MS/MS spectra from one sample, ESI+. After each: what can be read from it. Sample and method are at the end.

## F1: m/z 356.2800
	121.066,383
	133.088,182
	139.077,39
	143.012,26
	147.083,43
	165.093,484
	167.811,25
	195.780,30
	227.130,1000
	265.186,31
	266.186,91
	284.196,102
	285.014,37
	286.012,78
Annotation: Ranked ion formulas (unconfirmed): C20H38NO4+ 0.16. Eluted at 1051 s.

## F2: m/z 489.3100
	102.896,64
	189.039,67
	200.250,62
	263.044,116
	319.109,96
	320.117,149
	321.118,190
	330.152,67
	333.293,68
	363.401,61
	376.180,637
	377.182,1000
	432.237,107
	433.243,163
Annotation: Ranked ion formulas (unconfirmed): C25H45O9+ 0.40. Eluted at 1099 s.

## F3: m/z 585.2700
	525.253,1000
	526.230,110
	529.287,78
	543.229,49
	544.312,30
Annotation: Best ion formula, uncertain: C30H42NaO10+. (p = 0.52). Eluted at 1141 s.

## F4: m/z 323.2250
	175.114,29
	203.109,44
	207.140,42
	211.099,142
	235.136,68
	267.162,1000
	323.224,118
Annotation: Peaks explained: 267.162 C15H23O4+, 211.099 C11H15O4+. Ion C19H31O4+, likely [M+H]+ of C19H30O4; structure open. (p = 0.86). Eluted at 1064 s.

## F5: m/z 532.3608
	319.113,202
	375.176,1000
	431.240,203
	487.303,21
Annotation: Ranked ion formulas (unconfirmed): C38H46NO+ 0.54. Top candidate: [M+H]+ of C38H45NO. If C38H46NO+: fragments: 431.240 C32H31O+, 375.176 C28H23O+, 319.113 C24H15O+. Eluted at 1097 s.

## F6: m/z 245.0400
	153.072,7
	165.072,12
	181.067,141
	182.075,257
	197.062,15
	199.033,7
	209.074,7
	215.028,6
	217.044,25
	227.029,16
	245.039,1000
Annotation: Main product ions: 217.044 C13H10ClO+, 181.067 C13H9O+. Best ion formula, uncertain: C14H10ClO2+. (p = 0.66). Eluted at 1115 s.

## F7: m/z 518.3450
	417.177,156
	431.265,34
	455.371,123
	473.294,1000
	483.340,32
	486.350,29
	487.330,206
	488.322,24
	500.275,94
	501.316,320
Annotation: Ranked ion formulas (unconfirmed): C32H44N3O3+ 0.15. Precursor loses NH3 to 501.316. Eluted at 1089 s.

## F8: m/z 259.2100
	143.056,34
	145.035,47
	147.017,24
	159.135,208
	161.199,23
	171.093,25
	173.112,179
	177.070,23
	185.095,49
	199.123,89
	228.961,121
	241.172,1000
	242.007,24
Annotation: Best ion formula, uncertain: C18H27O+. A better scan would help confirm this. Some main peaks are unassigned, so the spectrum may be mixed. Eluted at 1081 s.

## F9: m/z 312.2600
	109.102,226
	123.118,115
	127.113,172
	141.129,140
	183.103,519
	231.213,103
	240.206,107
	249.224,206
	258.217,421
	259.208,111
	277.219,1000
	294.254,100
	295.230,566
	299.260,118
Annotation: No confident match or formula. Eluted at 1048 s.

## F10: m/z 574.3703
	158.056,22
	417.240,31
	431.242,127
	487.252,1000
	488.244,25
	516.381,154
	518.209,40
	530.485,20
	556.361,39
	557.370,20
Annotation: Ranked ion formulas (unconfirmed): C35H48N3O4+ 0.08. Eluted at 1114 s.

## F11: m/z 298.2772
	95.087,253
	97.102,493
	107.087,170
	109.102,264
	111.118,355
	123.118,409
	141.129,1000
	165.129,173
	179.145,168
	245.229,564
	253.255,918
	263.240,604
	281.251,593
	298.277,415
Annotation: Assigned ions: 253.255 C17H33O+, 141.129 C9H17O+. Best ion formula, uncertain: C18H36NO2+. (p = 0.79). Eluted at 1122 s.

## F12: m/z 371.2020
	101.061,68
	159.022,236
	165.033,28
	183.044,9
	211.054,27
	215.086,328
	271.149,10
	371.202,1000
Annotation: Reads as metal adduct ion. (p = 0.51). Eluted at 1117 s.

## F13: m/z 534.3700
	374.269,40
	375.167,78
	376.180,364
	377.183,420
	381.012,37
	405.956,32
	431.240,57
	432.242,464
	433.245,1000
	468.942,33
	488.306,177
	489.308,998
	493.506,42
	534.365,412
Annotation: Ranked ion formulas (unconfirmed): C27H52NO9+ 0.08. Eluted at 1115 s.

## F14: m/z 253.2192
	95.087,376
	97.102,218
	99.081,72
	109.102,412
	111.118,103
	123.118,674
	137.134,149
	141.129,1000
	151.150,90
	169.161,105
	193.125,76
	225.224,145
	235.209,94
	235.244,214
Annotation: Fragments: 141.129 C9H17O+, 137.134 C10H17+, 123.118 C9H15+, 109.102 C8H13+, 97.102 C7H13+, 95.087 C7H11+. Best ion formula, uncertain: C16H29O2+. (p = 0.76). Eluted at 1040 s.

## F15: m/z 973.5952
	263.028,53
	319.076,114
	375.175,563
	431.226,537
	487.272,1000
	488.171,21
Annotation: Ion C58H87O8P2+, likely [2M+H]+ of C29H43O4P; structure open. Another ion of the same compound would help confirm this. (p = 0.81). Eluted at 1157 s.

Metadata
Sample origin: Mus musculus
Instrument: LTQ Orbitrap Velos
Preparation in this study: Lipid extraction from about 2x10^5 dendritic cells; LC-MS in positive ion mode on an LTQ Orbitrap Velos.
Treatment: West Nile virus wild type (WNV-NY)
Time: 4 h
Material: dendritic cells
Method: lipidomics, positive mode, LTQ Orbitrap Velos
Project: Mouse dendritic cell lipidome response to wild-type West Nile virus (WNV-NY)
